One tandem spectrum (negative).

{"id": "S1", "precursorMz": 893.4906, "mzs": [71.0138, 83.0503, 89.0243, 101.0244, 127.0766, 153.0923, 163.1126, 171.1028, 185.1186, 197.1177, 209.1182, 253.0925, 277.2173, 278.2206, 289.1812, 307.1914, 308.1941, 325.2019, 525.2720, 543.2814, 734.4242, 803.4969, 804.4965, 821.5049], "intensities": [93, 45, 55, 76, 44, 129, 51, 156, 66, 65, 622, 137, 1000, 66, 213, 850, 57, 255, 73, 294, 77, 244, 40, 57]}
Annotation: Tentative composition C47H73O16-. Energy setting: 27.5.
Peak formulas, by exact mass: 821.5049 C45H73O13- (C2O3 lost); 803.4969 C45H71O12- (C2H2O4 lost); 543.2814 C27H43O11-; 525.2720 C27H41O10-; 325.2019 C18H29O5-; 307.1914 C18H27O4-; 289.1812 C18H25O3-; 277.2173 C18H29O2-; 209.1182 C12H17O3-; 185.1186 C10H17O3-; 171.1028 C9H15O3-; 163.1126 C11H15O-; 153.0923 C9H13O2-; 127.0766 C7H11O2-; 101.0244 C4H5O3-; 89.0243 C3H5O3-; 83.0503 C5H7O-; 71.0138 C3H3O2-

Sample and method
Species named by the depositors: Begonia cucullata
Instrument: Q Exactive
Dataset: Reference metabolome of Begonia cucullata, several tissues, redundant spectra removed
